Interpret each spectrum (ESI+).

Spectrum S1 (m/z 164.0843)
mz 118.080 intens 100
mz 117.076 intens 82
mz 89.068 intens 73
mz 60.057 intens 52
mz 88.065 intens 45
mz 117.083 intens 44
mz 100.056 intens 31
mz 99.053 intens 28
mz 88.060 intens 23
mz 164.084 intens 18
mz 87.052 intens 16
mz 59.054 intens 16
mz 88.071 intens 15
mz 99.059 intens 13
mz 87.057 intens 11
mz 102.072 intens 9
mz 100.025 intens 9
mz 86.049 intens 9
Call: Mass differences fit CH2O2 to 118.080. Formula: undetermined. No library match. RT = 966 s Collision energy 53.

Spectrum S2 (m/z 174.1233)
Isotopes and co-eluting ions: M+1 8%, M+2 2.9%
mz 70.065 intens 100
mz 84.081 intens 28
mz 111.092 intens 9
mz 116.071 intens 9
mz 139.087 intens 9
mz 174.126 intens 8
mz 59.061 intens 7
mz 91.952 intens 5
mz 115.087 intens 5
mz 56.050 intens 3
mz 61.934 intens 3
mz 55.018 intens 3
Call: [M+H]+ of C7H15N3O2; best candidate, uncertain: NIO, CC(=N)NCCCC(N)C(=O)O. Likely class: Carboxylic acids and derivatives. Estimated probability 0.59. RT = 966 s Collision energy 53.
Annotated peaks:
- 174.126 precursor
- 139.087 C7H11N2O+
- 116.071 C5H10NO2+
- 115.087 C5H11N2O+
- 111.092 C6H11N2+
- 84.081 C5H10N+
- 70.065 C4H8N+
- 59.061 C2H7N2+
Candidates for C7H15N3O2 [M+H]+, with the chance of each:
- NIO, CC(=N)NCCCC(N)C(=O)O (0.59)
- 5-amino-2-(2-aminoethylideneamino)pentanoic acid, NCC=NC(CCCN)C(=O)O (0.03)
- not listed (0.38)

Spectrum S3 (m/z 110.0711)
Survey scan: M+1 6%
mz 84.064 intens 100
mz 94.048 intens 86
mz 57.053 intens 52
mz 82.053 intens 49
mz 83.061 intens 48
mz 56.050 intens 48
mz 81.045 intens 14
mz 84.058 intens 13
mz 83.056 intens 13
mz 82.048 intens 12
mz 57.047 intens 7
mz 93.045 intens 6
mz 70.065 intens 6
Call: Composition C5H8N3+; not identified further. May be an in-source fragment. Much of the strong signal is not assigned to this ion. RT = 966 s Collision energy 53.

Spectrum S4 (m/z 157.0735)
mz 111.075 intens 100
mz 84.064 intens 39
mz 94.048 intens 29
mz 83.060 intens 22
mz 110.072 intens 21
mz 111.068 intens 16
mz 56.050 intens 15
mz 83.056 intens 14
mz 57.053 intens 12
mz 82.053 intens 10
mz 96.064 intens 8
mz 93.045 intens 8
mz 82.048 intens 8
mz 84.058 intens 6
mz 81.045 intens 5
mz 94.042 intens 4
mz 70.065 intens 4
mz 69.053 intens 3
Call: Ion formula probably C5H14KN2O+. This ion alone may not settle the call. Much of the strong signal is not assigned to this ion. The spectrum may be mixed. RT = 966 s Collision energy 53.

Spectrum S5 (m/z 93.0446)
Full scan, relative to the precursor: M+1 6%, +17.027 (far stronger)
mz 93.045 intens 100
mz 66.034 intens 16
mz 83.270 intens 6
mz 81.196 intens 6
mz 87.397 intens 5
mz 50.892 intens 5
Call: Composition C5H5N2+; not identified further. This scan alone may not settle the call. RT = 966 s Collision energy 53.

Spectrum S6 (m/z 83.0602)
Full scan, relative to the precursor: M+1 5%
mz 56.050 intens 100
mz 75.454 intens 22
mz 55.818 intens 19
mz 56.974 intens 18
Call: Composition C4H7N2+; not identified further. May be an in-source fragment. Estimated probability 0.98. RT = 969 s Collision energy 53.
Annotated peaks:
- 56.050 C3H6N+

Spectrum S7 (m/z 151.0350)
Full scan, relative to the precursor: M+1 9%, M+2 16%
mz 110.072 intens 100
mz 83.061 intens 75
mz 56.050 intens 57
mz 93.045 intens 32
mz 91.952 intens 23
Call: Formula: undetermined. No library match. RT = 966 s Collision energy 53.

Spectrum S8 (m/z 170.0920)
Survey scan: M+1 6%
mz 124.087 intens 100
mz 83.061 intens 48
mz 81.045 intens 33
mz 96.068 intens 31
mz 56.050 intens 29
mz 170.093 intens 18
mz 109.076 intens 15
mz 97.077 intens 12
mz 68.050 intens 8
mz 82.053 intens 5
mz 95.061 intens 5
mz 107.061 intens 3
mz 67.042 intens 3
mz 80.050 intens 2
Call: Likely 1-Methyl-L-histidine, Cn1cnc(CC(N)C(=O)O)c1 (C7H11N3O2, [M+H]+). Likely class: Carboxylic acids and derivatives. Estimated probability 0.88. RT = 969 s Collision energy 53.
Annotated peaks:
- 170.093 precursor
- 124.087 C6H10N3+
- 109.076 C6H9N2+
- 97.077 C5H9N2+ from *Cc1cn(C)cn1
- 95.061 C5H7N2+ from *Cc1cn(C)cn1
- 83.061 C4H7N2+ from *c1cn(C)cn1
- 81.045 C4H5N2+ from *c1cn(C)cn1
- 68.050 C4H6N+
- 56.050 C3H6N+
Candidates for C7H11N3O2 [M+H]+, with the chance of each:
- 1-Methyl-L-histidine, Cn1cnc(CC(N)C(=O)O)c1 (0.88)
- not listed (0.12)

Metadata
Organism or sample type: Rattus norvegicus
Acquired on: Thermo Q Exactive Orbitrap
Study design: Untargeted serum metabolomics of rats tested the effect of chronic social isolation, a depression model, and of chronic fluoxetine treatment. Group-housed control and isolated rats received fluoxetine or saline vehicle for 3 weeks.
Sample metadata: treatment: fluoxetine; health: chronic social isolation (depression model); time: 3 weeks treatment; material: serum; dose: 15 mg/kg/day
Title: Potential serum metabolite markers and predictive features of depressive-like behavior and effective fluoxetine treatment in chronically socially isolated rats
